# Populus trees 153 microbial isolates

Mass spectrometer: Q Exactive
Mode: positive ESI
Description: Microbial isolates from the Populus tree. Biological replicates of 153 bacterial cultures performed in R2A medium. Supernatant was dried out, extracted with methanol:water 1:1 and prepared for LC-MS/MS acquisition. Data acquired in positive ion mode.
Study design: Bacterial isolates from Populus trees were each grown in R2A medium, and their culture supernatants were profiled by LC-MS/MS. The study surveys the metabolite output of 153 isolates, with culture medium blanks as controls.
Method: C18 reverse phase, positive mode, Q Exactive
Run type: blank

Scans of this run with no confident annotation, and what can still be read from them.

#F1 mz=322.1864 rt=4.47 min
strong (>30%): 111.081 [C7H11O+] 113.060 [C6H9O2+]
medium (5-30%): 101.060 [C5H9O2+] 109.065 [C7H9O+] 113.096 [C7H13O+] 115.075 [C6H11O2+] 123.081 209.079 259.120 281.099
Annotation: C14H28NO7+; most likely C14H24O7 as [M+NH4]+. No structure assigned.

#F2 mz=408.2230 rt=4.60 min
strong (>30%): 101.060 [C5H9O2+] 109.065 [C7H9O+] 111.081 [C7H11O+] 113.060 [C6H9O2+] 115.075 [C6H11O2+] 123.081 131.070
medium (5-30%): 111.044 [C6H7O2+] 121.101 169.086
Annotation: C18H34NO9+; most likely C18H30O9 as [M+NH4]+. No structure assigned.

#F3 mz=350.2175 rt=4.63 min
strong (>30%): 101.060 [C5H9O2+] 111.080 [C7H11O+] 113.060 [C6H9O2+] 123.080 350.217 [C16H32NO7+ precursor]
medium (5-30%): 115.075 [C6H11O2+] 131.070 137.096 [C9H13O+] 220.154 [C10H22NO4+] 276.181 [C13H26NO5+ (loss of C3H6O2)]
Annotation: Ion formula probably C16H32NO7+.

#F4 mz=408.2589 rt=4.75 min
strong (>30%): 101.060 [C5H9O2+] 111.081 [C7H11O+] 113.060 [C6H9O2+] 115.075 [C6H11O2+] 123.080 408.260 [C19H38NO8+ precursor]
medium (5-30%): 109.065 [C7H9O+] 131.070 137.096 [C9H13O+] 157.086 [C8H13O3+]
Annotation: C19H38NO8+; most likely C19H34O8 as [M+NH4]+. No structure assigned.

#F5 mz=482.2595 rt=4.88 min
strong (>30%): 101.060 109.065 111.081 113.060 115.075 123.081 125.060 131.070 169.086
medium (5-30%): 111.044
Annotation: Formula candidates: C21H40NO11+ 0.86. Top candidate: [M+NH4]+ of C21H36O11. Assuming C21H40NO11+: assigned ions: 125.060 C7H9O2+, 115.075 C6H11O2+, 113.060 C6H9O2+, 111.081 C7H11O+, 111.044 C6H7O2+, 109.065 C7H9O+, 101.060 C5H9O2+. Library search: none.

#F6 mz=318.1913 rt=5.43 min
strong (>30%): 111.081 [C7H11O+] 113.060 [C6H9O2+] 123.081
medium (5-30%): 101.060 [C5H9O2+] 107.085 [C8H11+] 109.065 [C7H9O+] 115.075 [C6H11O2+] 121.101 157.086 [C8H13O3+] 167.107 [C10H15O2+]
Annotation: Ion formula probably C15H28NO6+.

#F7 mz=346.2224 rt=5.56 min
strong (>30%): 101.060 [C5H9O2+] 111.080 [C7H11O+] 113.060 [C6H9O2+] 123.080
medium (5-30%): 109.065 [C7H9O+] 115.075 [C6H11O2+] 121.101 141.091 [C8H13O2+] 169.086 346.222 [C17H32NO6+ precursor]
Annotation: Ion formula probably C17H32NO6+. This spectrum alone may not be enough to confirm it.

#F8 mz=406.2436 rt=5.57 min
strong (>30%): 101.060 [C5H9O2+] 109.065 [C7H9O+] 111.080 [C7H11O+] 113.060 [C6H9O2+] 115.075 [C6H11O2+] 123.081 125.096 [C8H13O+] 127.075 [C7H11O2+] 391.189 406.241 [C19H36NO8+ precursor]
Annotation: C19H36NO8+; most likely C19H32O8 as [M+NH4]+. No structure assigned.

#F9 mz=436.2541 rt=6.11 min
strong (>30%): 101.060 [C5H9O2+] 113.060 [C6H9O2+] 115.075 [C6H11O2+] 123.080 149.024 [C8H5O3+]
medium (5-30%): 109.101 [C8H13+] 111.081 [C7H11O+] 121.101 137.096 [C9H13O+] 157.086 [C8H13O3+]
Annotation: C20H38NO9+; most likely C20H34O9 as [M+NH4]+. No structure assigned. This scan alone may not settle the call.

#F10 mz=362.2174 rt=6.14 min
strong (>30%): 101.060 [C5H9O2+] 111.081 [C7H11O+] 113.060 [C6H9O2+] 115.075 [C6H11O2+] 123.081 131.070
medium (5-30%): 109.101 [C8H13+] 137.096 [C9H13O+] 141.091 [C8H13O2+] 157.086 [C8H13O3+]
Annotation: C17H32NO7+; most likely C17H28O7 as [M+NH4]+. No structure assigned.

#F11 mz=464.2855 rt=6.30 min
strong (>30%): 111.081 [C7H11O+] 113.060 [C6H9O2+] 123.080
medium (5-30%): 101.060 [C5H9O2+] 115.076 [C6H11O2+] 121.101 131.070 137.097 [C9H13O+] 157.086 [C8H13O3+] 464.287 [C22H42NO9+ precursor]
Annotation: Ion formula probably C22H42NO9+.

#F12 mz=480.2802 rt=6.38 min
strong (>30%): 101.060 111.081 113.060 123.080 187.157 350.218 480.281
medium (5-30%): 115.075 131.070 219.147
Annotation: Formula candidates: C22H42NO10+ 0.84. Assuming C22H42NO10+: fragment formulas: 350.218 C16H32NO7+, 115.075 C6H11O2+, 113.060 C6H9O2+, 111.081 C7H11O+, 101.060 C5H9O2+. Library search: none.

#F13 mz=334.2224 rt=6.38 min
strong (>30%): 101.060 [C5H9O2+] 111.081 [C7H11O+] 113.060 [C6H9O2+] 123.081
medium (5-30%): 109.065 [C7H9O+] 115.076 [C6H11O2+] 131.070 137.096 [C9H13O+] 139.075 [C8H11O2+] 169.086
Annotation: C16H32NO6+; most likely C16H28O6 as [M+NH4]+. No structure assigned.

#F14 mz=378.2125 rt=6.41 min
strong (>30%): 101.060 [C5H9O2+] 111.081 [C7H11O+] 113.060 [C6H9O2+] 115.075 [C6H11O2+] 123.080 131.070 141.091 [C8H13O2+]
medium (5-30%): 137.096 [C9H13O+] 142.099 378.214 [C17H32NO8+ precursor]
Annotation: Ion formula probably C17H32NO8+.

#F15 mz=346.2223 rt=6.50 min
strong (>30%): 101.060 [C5H9O2+] 113.060 [C6H9O2+] 123.080 123.117 [C9H15+] 141.091 [C8H13O2+] 284.295
medium (5-30%): 109.065 [C7H9O+] 115.075 [C6H11O2+] 121.101 125.060 [C7H9O2+]
Annotation: Ion formula probably C17H32NO6+. This spectrum alone may not be enough to confirm it.
